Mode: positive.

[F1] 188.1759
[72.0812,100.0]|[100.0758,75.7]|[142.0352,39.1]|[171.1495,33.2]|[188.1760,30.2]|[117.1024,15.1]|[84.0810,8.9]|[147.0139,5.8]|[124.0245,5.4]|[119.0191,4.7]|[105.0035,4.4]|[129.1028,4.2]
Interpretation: [M+H]+ of C9H21N3O, probably N1-Acetylspermidine, CC(=O)NCCCNCCCCN. Class: Carboximidic acids and derivatives. Observed at 1.0 min.
Ranked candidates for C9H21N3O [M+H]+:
N1-Acetylspermidine, CC(=O)NCCCNCCCCN, p=84%
none of these, p=16%
Assigned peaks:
188.1760: precursor
171.1495: C9H19N2O+ loss of NH3
129.1028: C6H13N2O+ loss of C3H9N
117.1024: C5H13N2O+ loss of C4H9N
100.0758: C5H10NO+ loss of C4H12N2
84.0810: C5H10N+ loss of C4H12N2O
72.0812: C4H10N+ loss of C5H12N2O

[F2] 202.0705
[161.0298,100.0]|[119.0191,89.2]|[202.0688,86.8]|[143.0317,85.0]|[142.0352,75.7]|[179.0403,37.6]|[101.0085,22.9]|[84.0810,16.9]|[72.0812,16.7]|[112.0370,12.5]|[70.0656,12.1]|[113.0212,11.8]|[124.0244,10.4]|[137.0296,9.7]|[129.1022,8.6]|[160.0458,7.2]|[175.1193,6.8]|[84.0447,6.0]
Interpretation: Losses from the precursor: C6H6 to 124.0244. Low-mass fragments fit 84.0810 C5H10N+, 84.0447 C4H6NO+, 72.0812 C4H10N+, 70.0656 C4H8N+. Commonly read as 84.0810 (lysine or pipecolate immonium), though other structures fit. No formula scored well. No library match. Observed at 1.0 min.

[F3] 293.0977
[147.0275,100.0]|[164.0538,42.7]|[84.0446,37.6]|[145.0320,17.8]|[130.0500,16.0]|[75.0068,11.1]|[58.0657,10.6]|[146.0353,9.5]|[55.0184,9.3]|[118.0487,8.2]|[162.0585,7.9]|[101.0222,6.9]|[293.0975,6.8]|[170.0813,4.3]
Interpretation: Losses from the precursor: C5H7NO3 to 164.0538. Low-mass fragments fit 130.0500 C5H8NO3+, 84.0446 C4H6NO+, 58.0657 C3H8N+, 55.0184 C3H3O+. Commonly read as 84.0446 (glutamate or glutamine fragment), though other structures fit. No formula scored well. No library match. Observed at 2.8 min.

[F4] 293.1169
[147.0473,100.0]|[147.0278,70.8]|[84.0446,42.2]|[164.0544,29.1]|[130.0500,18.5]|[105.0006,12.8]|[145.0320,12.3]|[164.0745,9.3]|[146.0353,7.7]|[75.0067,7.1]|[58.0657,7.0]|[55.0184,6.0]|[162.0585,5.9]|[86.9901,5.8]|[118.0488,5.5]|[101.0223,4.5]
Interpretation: Tentatively CCCSCC(NC(=O)CCC(N)C(=O)O)C(=O)O (C11H20N2O5S, [M+H]+). Class: Carboxylic acids and derivatives. Observed at 3.0 min.
Ranked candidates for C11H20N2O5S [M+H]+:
CCCSCC(NC(=O)CCC(N)C(=O)O)C(=O)O, p=65%
none of these, p=35%
Assigned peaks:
164.0745: C6H14NO2S+ loss of C5H7NO3
162.0585: C6H12NO2S+ loss of C5H9NO3
147.0473: C6H11O2S+ loss of C5H10N2O3
145.0320: C6H9O2S+ loss of C5H12N2O3
130.0500: C5H8NO3+ loss of C6H13NO2S
105.0006: C3H5O2S+ loss of C8H16N2O3
86.9901: C3H3OS+
84.0446: C4H6NO+
58.0657: C3H8N+
55.0184: C3H3O+

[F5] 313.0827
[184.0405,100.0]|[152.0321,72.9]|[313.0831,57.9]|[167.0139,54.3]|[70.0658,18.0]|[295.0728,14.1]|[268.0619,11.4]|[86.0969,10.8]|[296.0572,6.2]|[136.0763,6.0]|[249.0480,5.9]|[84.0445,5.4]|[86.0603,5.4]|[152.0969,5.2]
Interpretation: [M+Na]+ of C11H18N2O5S, probably Glutamyl-S-allylcysteine, C=CCSCC(NC(=O)CCC(N)C(=O)O)C(=O)O. Class: Carboxylic acids and derivatives. Observed at 3.1 min.
Ranked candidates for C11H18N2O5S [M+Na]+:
Glutamyl-S-allylcysteine, C=CCSCC(NC(=O)CCC(N)C(=O)O)C(=O)O, p=83%
none of these, p=17%
Assigned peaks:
313.0831: precursor
296.0572: C11H15NNaO5S+ loss of NH3
295.0728: C11H16N2NaO4S+ loss of H2O
268.0619: C10H15NNaO4S+ loss of CH3NO
184.0405: C6H11NNaO2S+ loss of C5H7NO3
152.0321: C5H7NNaO3+ loss of C6H11NO2S
136.0763: C8H10NO+ loss of C3H8NNaO4S
86.0969: C5H12N+
86.0603: C4H8NO+
84.0445: C4H6NO+
70.0658: C4H8N+

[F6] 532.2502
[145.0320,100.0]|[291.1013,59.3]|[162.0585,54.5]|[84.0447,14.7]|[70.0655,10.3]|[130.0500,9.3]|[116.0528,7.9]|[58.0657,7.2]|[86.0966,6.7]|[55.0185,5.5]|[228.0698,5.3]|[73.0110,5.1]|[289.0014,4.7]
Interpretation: Low-mass fragments fit 130.0500 C5H8NO3+, 86.0966 C5H12N+, 84.0447 C4H6NO+, 70.0655 C4H8N+, 58.0657 C3H8N+. No formula scored well. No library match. Observed at 3.1 min.

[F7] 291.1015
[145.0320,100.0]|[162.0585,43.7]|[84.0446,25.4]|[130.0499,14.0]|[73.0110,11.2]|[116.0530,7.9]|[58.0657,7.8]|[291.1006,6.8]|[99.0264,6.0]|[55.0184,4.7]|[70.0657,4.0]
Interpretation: Tentatively CC=CSCC(NC(=O)CCC(N)C(=O)O)C(=O)O (C11H18N2O5S, [M+H]+). Class: Carboxylic acids and derivatives. Observed at 4.0 min.
Ranked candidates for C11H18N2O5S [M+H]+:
CC=CSCC(NC(=O)CCC(N)C(=O)O)C(=O)O, p=54%
none of these, p=46%
Assigned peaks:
291.1006: precursor
162.0585: C6H12NO2S+ loss of C5H7NO3
145.0320: C6H9O2S+ loss of C5H10N2O3
130.0499: C5H8NO3+ loss of C6H11NO2S
116.0530: C5H10NS+ loss of C6H9NO5
99.0264: C5H7S+ loss of C6H12N2O5
84.0446: C4H6NO+
73.0110: C3H5S+
70.0657: C4H8N+
58.0657: C3H8N+
55.0184: C3H3O+

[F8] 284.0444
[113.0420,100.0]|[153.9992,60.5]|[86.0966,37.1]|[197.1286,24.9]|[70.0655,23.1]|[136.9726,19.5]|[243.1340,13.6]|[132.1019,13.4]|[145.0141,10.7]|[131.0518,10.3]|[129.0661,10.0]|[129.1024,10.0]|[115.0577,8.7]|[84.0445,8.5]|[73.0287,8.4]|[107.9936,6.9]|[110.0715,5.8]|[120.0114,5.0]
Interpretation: Ion C9H18NO3S3+, likely [M+H]+ of C9H17NO3S3; structure open. Class: Carboxylic acids and derivatives. Observed at 4.6 min.
Assigned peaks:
153.9992: C3H8NO2S2+ loss of C6H10OS
145.0141: C6H9S2+ loss of C3H9NO3S
136.9726: C3H5O2S2+ loss of C6H13NOS
132.1019: C6H14NO2+ loss of C3H4OS3
131.0518: C6H11OS+ loss of C3H7NO2S2
120.0114: C3H6NO2S+ loss of C6H12OS2
115.0577: C6H11S+ loss of C3H7NO3S2
113.0420: C6H9S+ loss of C3H9NO3S2
107.9936: C2H6NS2+ loss of C7H12O3S
86.0966: C5H12N+ loss of C4H6O3S3
84.0445: C4H6NO+ loss of C5H12O2S3
73.0287: C3H5O2+
70.0655: C4H8N+

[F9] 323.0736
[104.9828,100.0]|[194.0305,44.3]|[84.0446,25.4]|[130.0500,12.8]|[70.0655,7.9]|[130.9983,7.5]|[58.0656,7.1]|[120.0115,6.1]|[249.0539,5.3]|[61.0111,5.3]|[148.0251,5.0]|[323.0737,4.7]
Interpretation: [M+H]+ of C11H18N2O5S2, probably gamma-glutamyl-S-allylmercaptocysteine, C=CCSSCC(NC(=O)CCC(N)C(=O)O)C(=O)O. Class: Carboxylic acids and derivatives. Observed at 5.2 min.
Ranked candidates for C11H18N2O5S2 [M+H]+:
gamma-glutamyl-S-allylmercaptocysteine, C=CCSSCC(NC(=O)CCC(N)C(=O)O)C(=O)O, p=76%
none of these, p=24%
Assigned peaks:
323.0737: precursor
249.0539: C8H13N2O5S+ loss of C3H6S
194.0305: C6H12NO2S2+ loss of C5H7NO3
130.0500: C5H8NO3+ loss of C6H11NO2S2
120.0115: C3H6NO2S+
84.0446: C4H6NO+
70.0655: C4H8N+
61.0111: C2H5S+
58.0656: C3H8N+

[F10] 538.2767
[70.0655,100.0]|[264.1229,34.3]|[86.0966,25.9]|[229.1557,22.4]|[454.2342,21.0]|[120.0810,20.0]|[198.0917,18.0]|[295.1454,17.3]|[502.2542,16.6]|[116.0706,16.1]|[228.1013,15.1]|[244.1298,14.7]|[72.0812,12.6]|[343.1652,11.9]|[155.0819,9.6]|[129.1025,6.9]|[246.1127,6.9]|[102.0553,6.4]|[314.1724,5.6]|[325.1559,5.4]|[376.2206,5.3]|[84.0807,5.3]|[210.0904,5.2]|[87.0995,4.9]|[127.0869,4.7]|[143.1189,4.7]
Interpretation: Tentative composition C26H40N3O9+. Observed at 5.4 min.
Ranked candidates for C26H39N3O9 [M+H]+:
CC(C)CC(NC(=O)C1CCCN1C(=O)C(Cc1ccccc1)NCC(=O)C(O)C(O)C(O)CO)C(=O)O (in silico), p=6%
CCC(C)C(NC(=O)C1CCCN1C(=O)C(Cc1ccccc1)NCC(=O)C(O)C(O)C(O)CO)C(=O)O (in silico), p=5%
none of these, p=89%
Assigned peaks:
502.2542: C26H36N3O7+ loss of 2 H2O
454.2342: C25H32N3O5+ loss of CH8O4
343.1652: C19H23N2O4+ loss of C7H17NO5
295.1454: C18H19N2O2+
264.1229: C14H18NO4+
246.1127: C14H16NO3+
244.1298: C10H18N3O4+
229.1557: C11H21N2O3+
228.1013: C14H14NO2+
198.0917: C13H12NO+
155.0819: C7H11N2O2+
143.1189: C7H15N2O+
129.1025: C6H13N2O+
127.0869: C6H11N2O+
120.0810: C8H10N+
116.0706: C5H10NO2+
102.0553: C4H8NO2+
86.0966: C5H12N+
84.0807: C5H10N+
72.0812: C4H10N+
70.0655: C4H8N+

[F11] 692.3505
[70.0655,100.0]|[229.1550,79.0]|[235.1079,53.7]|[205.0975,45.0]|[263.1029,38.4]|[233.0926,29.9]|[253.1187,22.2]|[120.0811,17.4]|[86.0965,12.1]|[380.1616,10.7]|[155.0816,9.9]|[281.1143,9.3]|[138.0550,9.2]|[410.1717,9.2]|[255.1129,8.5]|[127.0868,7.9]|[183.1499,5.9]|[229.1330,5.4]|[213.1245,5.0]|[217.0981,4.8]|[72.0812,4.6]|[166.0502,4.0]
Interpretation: Low-mass fragments fit 155.0816 C7H11N2O2+, 138.0550 C7H8NO2+, 127.0868 C6H11N2O+, 120.0811 C8H10N+, 86.0965 C5H12N+, 70.0655 C4H8N+. Commonly read as 120.0811 (phenylalanine immonium), 70.0655 (proline immonium), though other structures fit. Tentative formulas, best first: C33H50N5O11+ (97% of fragment height). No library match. Observed at 6.0 min.

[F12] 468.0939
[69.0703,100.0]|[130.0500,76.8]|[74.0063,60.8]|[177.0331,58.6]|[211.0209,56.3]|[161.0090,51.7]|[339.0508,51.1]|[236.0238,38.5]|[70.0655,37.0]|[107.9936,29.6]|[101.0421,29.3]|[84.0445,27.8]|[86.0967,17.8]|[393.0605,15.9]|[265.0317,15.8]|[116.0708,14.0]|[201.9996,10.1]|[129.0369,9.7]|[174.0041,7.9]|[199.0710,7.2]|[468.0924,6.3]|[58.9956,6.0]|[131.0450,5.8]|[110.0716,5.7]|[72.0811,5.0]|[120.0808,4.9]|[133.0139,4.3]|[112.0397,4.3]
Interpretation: Losses from the precursor: C5H7NO3 to 339.0508. Low-mass fragments fit 130.0500 C5H8NO3+, 116.0708 C5H10NO2+, 110.0716 C5H8N3+, 86.0967 C5H12N+, 84.0445 C4H6NO+, 70.0655 C4H8N+, 69.0703 C5H9+. Commonly read as 86.0967 (leucine or isoleucine immonium), 84.0445 (glutamate or glutamine fragment), 70.0655 (proline immonium), though other structures fit. Tentative formulas, best first: C24H22NO5S2+ (92% of fragment height). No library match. Observed at 6.1 min.

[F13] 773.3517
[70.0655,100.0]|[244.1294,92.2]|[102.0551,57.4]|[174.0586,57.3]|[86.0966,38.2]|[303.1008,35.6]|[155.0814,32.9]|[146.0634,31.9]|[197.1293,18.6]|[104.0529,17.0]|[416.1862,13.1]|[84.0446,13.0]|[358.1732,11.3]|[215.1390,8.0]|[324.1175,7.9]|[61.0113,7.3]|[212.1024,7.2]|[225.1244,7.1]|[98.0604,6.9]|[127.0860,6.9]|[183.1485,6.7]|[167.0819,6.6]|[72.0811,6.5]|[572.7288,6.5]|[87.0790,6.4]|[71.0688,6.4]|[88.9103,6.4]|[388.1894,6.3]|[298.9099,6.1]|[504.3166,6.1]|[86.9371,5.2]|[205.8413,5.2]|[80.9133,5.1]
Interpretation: Low-mass fragments fit 167.0819 C8H11N2O2+, 155.0814 C7H11N2O2+, 102.0551 C4H8NO2+, 98.0604 C5H8NO+, 86.0966 C5H12N+, 84.0446 C4H6NO+, 72.0811 C4H10N+, 70.0655 C4H8N+. Commonly read as 86.0966 (leucine or isoleucine immonium), 70.0655 (proline immonium), though other structures fit. No formula scored well. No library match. Observed at 6.3 min.

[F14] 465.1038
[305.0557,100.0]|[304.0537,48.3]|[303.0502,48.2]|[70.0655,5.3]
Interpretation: The ion is C21H21O12+. Some main peaks are unassigned, so the spectrum may be mixed. Observed at 7.1 min.

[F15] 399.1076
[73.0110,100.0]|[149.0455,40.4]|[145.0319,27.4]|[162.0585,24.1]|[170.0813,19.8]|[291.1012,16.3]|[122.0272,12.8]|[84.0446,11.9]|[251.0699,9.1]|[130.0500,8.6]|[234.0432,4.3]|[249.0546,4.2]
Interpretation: Tentative composition C14H27N2O5S3+. Class: Carboxylic acids and derivatives. Observed at 7.8 min.
Ranked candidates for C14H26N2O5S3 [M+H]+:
CCCSSC(CC)SCC(NC(=O)CCC(N)C(=O)O)C(=O)O (in silico), p=17%
none of these, p=83%
Assigned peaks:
234.0432: C8H12NO5S+ loss of C6H15NS2
170.0813: C8H12NO3+
162.0585: C6H12NO2S+
145.0319: C6H9O2S+
130.0500: C5H8NO3+
122.0272: C3H8NO2S+
84.0446: C4H6NO+
73.0110: C3H5S+

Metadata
Source: Bacteroides thetaiotaomicron
Instrument: Q Exactive
Strain: VPI-5482
Method: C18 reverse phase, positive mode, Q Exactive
Time: 0 h
Medium: PSB
Treatment: Onions extract
Extract: C18 SPE, methanol-water (1:1)
Data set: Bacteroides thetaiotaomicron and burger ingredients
